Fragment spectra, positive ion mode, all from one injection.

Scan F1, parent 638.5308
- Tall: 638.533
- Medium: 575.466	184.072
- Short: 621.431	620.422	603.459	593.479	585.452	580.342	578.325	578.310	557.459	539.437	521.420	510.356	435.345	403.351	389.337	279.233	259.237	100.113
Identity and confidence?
Losses from the precursor: C2H7N to 593.479. By mass alone: 100.113 C6H14N+. Formula: undetermined. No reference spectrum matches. Eluted at 1.9 min.

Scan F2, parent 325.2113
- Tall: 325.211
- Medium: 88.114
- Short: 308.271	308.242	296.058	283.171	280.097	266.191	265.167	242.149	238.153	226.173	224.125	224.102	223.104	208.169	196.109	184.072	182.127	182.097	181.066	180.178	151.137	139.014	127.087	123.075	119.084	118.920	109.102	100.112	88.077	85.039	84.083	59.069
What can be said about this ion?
By mass alone: 139.014 C5H3N2O3+, 109.102 C8H13+, 100.112 C6H14N+, 88.077 C4H10NO+, 85.039 C3H5N2O+. Formula: undetermined. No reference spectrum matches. Eluted at 1.9 min.

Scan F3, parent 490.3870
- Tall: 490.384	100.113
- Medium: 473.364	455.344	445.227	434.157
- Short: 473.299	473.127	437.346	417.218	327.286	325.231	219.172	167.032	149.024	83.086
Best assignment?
Losses from the precursor: NH3 to 473.364. By mass alone: 100.113 C6H14N+, 83.086 C6H11+. Formula: undetermined. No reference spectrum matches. Eluted at 1.9 min.

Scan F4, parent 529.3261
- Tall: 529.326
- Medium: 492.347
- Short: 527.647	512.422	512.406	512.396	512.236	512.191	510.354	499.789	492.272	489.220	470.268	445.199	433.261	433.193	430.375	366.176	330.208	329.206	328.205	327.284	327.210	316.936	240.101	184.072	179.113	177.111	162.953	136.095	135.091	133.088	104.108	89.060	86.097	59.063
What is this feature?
By mass alone: 89.060 C4H9O2+, 86.097 C5H12N+. Formula: undetermined. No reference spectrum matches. Eluted at 1.9 min.

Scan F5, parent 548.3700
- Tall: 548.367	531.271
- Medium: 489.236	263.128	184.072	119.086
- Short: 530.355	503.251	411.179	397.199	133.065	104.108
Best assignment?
By mass alone: 119.086 C9H11+, 104.108 C5H14NO+. Formula: undetermined. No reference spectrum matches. Eluted at 2.0 min.

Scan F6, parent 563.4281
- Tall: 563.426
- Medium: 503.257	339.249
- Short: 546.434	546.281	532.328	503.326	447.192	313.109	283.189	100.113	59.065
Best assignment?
Best ion formula, uncertain: C32H60NaO6+. Another ion of the same compound would help confirm this. Eluted at 2.0 min.

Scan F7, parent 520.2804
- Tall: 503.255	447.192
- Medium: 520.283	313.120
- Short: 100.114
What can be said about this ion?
Losses from the precursor: NH3 to 503.255. Candidate ion formulas, none certain: C28H43NO6P+ (92% of fragment height); C30H38N3O5+ (92% of fragment height). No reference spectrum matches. Eluted at 2.0 min.

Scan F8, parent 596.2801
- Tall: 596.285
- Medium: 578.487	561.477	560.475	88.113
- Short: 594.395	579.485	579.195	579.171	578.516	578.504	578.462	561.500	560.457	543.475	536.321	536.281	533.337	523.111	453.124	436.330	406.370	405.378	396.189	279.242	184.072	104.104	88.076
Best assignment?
By mass alone: 88.113 C5H14N+, 88.076 C4H10NO+. Formula: undetermined. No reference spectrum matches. Eluted at 2.0 min.

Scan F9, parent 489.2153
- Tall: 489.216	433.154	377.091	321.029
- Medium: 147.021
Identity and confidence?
Best ion formula, uncertain: C23H39O7P2+. Another ion of the same compound would help confirm this. Estimated probability 0.74. Eluted at 2.0 min.
Peak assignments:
  m/z 147.021 C5H8O3P+
  m/z 321.029 C11H15O7P2+
  m/z 377.091 C15H23O7P2+
  m/z 433.154 C19H31O7P2+ (C4H8 lost)
  m/z 489.216 precursor

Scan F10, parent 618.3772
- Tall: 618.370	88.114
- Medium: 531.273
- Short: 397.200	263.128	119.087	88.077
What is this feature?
By mass alone: 119.087 C9H11+, 88.077 C4H10NO+. Formula: undetermined. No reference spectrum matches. Eluted at 2.0 min.

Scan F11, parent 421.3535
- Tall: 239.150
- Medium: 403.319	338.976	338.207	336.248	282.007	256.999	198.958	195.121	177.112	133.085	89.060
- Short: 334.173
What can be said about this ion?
By mass alone: 89.060 C4H9O2+. Commonly read as 89.060 (polyethylene glycol unit), though other structures fit. Candidate ion formulas, none certain: C23H49O6+ (35% of fragment height). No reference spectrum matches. Eluted at 2.1 min.

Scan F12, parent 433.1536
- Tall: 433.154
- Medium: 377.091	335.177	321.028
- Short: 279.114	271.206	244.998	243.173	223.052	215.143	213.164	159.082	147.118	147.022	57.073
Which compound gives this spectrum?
Best ion formula, uncertain: C24H27NaO4P+. Another ion of the same compound would help confirm this. Estimated probability 0.60. Eluted at 2.1 min.
Peak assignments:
  m/z 147.118 C11H15+
  m/z 213.164 C16H21+
  m/z 215.143 C15H19O+
  m/z 244.998 C10H7NaO4P+
  m/z 321.028 C16H11NaO4P+
  m/z 377.091 C20H19NaO4P+ (C4H8 lost)
  m/z 433.154 precursor

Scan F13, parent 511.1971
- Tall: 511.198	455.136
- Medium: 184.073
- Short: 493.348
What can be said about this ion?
Likely formula C23H38O7P2 ([M+Na]+, ion C23H38NaO7P2+). Another ion of the same compound would help confirm this. Estimated probability 0.75. Eluted at 2.1 min.
Peak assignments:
  m/z 184.073 C9H12O4+•
  m/z 455.136 C19H30NaO7P2+ (C4H8 lost)
  m/z 511.198 precursor

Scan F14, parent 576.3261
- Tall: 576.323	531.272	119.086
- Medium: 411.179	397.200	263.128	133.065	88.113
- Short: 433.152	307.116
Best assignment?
Losses from the precursor: C2H7N to 531.272. By mass alone: 119.086 C9H11+. Formula: undetermined. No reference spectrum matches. Eluted at 2.1 min.

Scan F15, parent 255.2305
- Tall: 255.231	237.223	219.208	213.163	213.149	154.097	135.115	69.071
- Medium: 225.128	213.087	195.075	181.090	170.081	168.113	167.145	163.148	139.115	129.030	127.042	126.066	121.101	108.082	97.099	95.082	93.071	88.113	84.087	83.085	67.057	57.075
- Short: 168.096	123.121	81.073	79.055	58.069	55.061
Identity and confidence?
Composition C16H31O2+; not identified further. Eluted at 2.1 min.

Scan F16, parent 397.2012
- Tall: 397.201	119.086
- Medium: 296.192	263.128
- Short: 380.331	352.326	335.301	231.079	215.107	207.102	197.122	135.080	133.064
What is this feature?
Best ion formula, uncertain: C24H29O5+. Estimated probability 0.66. Eluted at 2.1 min.
Candidates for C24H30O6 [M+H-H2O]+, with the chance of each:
  Dimethyldibenzylidene sorbitol, Cc1ccc(C2OC3COC(c4ccc(C)c(C)c4)OC3C(C(O)CO)O2)cc1C, p=17%
  not listed, p=83%
Peak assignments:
  m/z 119.086 C9H11+
  m/z 133.064 C9H9O+
  m/z 135.080 C9H11O+
  m/z 207.102 C12H15O3+
  m/z 215.107 C14H15O2+
  m/z 263.128 C15H19O4+
  m/z 397.201 precursor

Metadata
Species: Homo sapiens
Study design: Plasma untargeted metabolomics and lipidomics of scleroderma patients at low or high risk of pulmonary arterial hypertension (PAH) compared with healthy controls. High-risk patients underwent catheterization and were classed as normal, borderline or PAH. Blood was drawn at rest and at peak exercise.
Treatment: rest
Clinical group: healthy control
Method: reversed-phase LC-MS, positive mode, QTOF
Material: plasma
Title: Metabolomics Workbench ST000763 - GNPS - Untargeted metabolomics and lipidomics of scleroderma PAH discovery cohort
